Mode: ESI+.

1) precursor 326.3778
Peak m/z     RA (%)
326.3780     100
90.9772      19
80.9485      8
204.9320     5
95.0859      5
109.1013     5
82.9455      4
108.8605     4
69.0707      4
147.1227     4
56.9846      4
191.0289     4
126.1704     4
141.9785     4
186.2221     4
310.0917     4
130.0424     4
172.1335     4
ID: By mass alone: 109.1013 C8H13+, 95.0859 C7H11+. tR 6.5 min.

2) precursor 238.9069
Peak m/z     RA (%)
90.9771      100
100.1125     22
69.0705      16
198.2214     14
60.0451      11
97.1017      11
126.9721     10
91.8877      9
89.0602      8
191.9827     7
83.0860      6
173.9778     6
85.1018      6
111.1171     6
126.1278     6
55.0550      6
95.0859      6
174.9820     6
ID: No confident match or formula. tR 8.3 min.

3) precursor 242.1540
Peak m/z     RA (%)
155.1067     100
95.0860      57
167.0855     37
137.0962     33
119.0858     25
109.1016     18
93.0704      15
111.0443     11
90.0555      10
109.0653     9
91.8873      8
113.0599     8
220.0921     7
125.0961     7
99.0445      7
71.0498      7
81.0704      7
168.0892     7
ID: The ion is C16H20NO+. Class: Benzene and substituted derivatives. tR 3.4 min.
Assigned peaks: 71.0498 C4H7O+ | 81.0704 C6H9+ | 93.0704 C7H9+ | 95.0860 C7H11+ | 109.0653 C7H9O+ | 109.1016 C8H13+ | 119.0858 C9H11+ | 125.0961 C8H13O+ | 137.0962 C9H13O+ | 167.0855 C13H11+ (loss of C3H9NO)

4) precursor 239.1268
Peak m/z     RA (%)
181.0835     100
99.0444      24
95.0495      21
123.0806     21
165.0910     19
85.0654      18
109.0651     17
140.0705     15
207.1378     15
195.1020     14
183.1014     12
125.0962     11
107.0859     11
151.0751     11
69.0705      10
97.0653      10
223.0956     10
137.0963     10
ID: Precursor loses C5H8O4 to 107.0859. By mass alone: 137.0963 C9H13O+, 125.0962 C8H13O+, 123.0806 C8H11O+, 109.0651 C7H9O+, 107.0859 C8H11+, 99.0444 C5H7O2+, 97.0653 C6H9O+, 95.0495 C6H7O+, 85.0654 C5H9O+, 69.0705 C5H9+. tR 2.1 min.

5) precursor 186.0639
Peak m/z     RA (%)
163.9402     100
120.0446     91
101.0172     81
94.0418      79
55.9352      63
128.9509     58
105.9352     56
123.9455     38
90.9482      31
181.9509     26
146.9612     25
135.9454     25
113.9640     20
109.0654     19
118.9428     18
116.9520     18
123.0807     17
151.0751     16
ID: By mass alone: 123.0807 C8H11O+, 109.0654 C7H9O+. tR 1.2 min.

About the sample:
Organism: Homo sapiens
MS platform: Q Exactive
Study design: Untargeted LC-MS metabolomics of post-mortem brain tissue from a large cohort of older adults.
Sample metadata: material: brain tissue
Dataset: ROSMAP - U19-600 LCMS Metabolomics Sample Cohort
Keywords: brain
